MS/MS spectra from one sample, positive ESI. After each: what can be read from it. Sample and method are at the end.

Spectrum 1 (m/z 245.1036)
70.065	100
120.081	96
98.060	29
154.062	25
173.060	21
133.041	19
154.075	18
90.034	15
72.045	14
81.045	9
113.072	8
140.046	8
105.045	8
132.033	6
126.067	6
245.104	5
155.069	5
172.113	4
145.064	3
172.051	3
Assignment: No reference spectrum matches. Formula: undetermined. By mass alone: 81.045 C4H5N2+, 72.045 C3H6NO+, 70.065 C4H8N+. Commonly read as 70.065 (proline immonium), though other structures fit. Eluted at 269 s.

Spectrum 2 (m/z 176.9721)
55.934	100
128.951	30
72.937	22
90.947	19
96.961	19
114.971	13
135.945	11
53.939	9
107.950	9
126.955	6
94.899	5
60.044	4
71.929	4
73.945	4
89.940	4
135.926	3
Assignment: Likely inorganic or metal-containing ion. (p = 0.80). Eluted at 272 s.

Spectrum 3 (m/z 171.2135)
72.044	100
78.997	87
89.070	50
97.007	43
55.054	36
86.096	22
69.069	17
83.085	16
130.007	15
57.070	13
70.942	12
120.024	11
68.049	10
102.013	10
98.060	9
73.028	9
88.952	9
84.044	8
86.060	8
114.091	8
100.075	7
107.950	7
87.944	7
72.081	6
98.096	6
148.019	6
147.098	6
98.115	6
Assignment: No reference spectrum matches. Formula: undetermined. Eluted at 285 s.

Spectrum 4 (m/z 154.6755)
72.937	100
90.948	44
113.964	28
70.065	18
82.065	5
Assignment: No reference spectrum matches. Formula: undetermined. Eluted at 285 s.

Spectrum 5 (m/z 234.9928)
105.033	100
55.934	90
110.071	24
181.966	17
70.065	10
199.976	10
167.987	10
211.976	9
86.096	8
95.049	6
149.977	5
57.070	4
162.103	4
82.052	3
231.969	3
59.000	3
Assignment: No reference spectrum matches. Formula: undetermined. Eluted at 294 s.

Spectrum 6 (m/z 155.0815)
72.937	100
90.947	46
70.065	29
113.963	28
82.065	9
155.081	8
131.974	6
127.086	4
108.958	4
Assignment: Tentative composition C7H11N2O2+. Much of the strong signal is not assigned to this ion. Eluted at 295 s.

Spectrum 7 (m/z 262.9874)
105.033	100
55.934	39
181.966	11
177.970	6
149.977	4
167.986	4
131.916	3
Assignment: Likely inorganic or metal-containing ion. (p = 0.80). Eluted at 295 s.

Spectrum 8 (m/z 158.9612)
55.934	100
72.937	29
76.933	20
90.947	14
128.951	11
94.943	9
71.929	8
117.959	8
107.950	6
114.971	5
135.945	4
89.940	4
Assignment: Likely inorganic or metal-containing ion. (p = 0.80). Eluted at 295 s.

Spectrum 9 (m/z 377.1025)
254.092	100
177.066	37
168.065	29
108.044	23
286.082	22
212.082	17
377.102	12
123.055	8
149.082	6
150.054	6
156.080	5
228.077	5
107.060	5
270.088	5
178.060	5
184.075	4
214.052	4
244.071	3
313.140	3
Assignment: Tentatively CC(=O)Nc1ccc(O)c(N=Nc2ccc(S(=O)(=O)N=C(N)N)cc2)c1 or a related isomer (C15H16N6O4S, [M+H]+). Likely class: Benzene and substituted derivatives. (p = 0.50). Eluted at 296 s.
Assigned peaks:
- 377.102: C15H17N6O4S+ precursor
- 286.082: C14H12N3O4+ (CH5N3S lost)
- 254.092: C14H12N3O2+
- 178.060: C8H8N3O2+
- 177.066: C9H9N2O2+
- 168.065: C8H10NO3+
- 156.080: C11H10N+
- 150.054: C8H8NO2+
- 149.082: C7H9N4+
- 123.055: C6H7N2O+
- 108.044: C6H6NO+
- 107.060: C6H7N2+
Chance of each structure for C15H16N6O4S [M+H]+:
- CC(=O)Nc1ccc(O)c(N=Nc2ccc(S(=O)(=O)N=C(N)N)cc2)c1, p=0.14
- CC(=O)Nc1cc(N=Nc2ccc(S(=O)(=O)N=C(N)N)cc2)ccc1O (in silico), p=0.03
- something else, p=0.83

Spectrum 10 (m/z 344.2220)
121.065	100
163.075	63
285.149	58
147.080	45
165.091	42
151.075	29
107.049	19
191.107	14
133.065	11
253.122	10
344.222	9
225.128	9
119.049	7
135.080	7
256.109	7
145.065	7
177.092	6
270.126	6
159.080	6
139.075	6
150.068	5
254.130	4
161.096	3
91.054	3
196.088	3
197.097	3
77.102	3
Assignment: Tentative composition C21H30NO3+. (p = 0.64). Eluted at 299 s.
Assigned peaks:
- 344.222: C21H30NO3+ precursor
- 191.107: C12H15O2+
- 165.091: C10H13O2+
- 163.075: C10H11O2+
- 159.080: C11H11O+
- 151.075: C9H11O2+
- 147.080: C10H11O+
- 145.065: C10H9O+
- 139.075: C8H11O2+
- 135.080: C9H11O+
- 133.065: C9H9O+
- 121.065: C8H9O+
- 119.049: C8H7O+
- 107.049: C7H7O+

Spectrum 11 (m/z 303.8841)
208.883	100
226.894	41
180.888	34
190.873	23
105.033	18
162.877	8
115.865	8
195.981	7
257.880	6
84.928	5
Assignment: Likely inorganic or metal-containing ion. (p = 0.80). Eluted at 299 s.

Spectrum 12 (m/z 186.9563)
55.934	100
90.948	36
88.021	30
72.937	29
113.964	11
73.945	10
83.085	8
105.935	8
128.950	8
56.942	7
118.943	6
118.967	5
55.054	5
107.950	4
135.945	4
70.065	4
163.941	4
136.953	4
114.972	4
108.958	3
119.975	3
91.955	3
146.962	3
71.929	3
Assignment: Likely inorganic or metal-containing ion. (p = 0.80). Eluted at 300 s.

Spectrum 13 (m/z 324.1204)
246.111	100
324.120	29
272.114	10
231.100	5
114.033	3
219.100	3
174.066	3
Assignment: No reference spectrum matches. Formula: undetermined. Eluted at 305 s.

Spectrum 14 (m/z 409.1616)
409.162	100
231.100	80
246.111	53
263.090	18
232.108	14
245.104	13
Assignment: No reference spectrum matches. Candidate ion formulas, none certain: C19H25N2O8+, score 0.23. Eluted at 308 s.

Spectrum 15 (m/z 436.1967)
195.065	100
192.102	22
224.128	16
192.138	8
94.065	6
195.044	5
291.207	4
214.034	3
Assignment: Ion C22H30NO8+, likely [M+H]+ of C22H29NO8; structure open. (p = 0.80). Eluted at 326 s.
Assigned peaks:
- 224.128: C12H18NO3+
- 195.065: C10H11O4+
- 195.044: C13H7O2+
- 192.138: C12H18NO+
- 192.102: C11H14NO2+
- 94.065: C6H8N+

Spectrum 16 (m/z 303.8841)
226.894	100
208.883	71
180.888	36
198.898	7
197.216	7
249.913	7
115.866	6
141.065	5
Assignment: Likely inorganic or metal-containing ion. (p = 0.80). Eluted at 328 s.

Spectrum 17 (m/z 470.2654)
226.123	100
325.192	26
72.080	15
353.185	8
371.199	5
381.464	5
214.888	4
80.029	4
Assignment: Ion C26H36N3O5+, likely [M+H]+ of C26H35N3O5; structure open. Eluted at 329 s.

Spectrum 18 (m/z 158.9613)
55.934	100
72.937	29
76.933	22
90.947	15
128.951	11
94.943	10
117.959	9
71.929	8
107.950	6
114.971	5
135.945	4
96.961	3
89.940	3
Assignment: Likely inorganic or metal-containing ion. (p = 0.80). Eluted at 330 s.

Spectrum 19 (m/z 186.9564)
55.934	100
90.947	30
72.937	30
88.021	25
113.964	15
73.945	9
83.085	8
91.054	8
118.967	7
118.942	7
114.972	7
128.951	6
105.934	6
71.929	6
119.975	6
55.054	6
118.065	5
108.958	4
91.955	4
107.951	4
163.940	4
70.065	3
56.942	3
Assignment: Likely inorganic or metal-containing ion. (p = 0.80). Eluted at 331 s.

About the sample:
Instrument: Orbitrap ID-X
Run type: standard
Method: Orbitrap ID-X LC-MS/MS
Study: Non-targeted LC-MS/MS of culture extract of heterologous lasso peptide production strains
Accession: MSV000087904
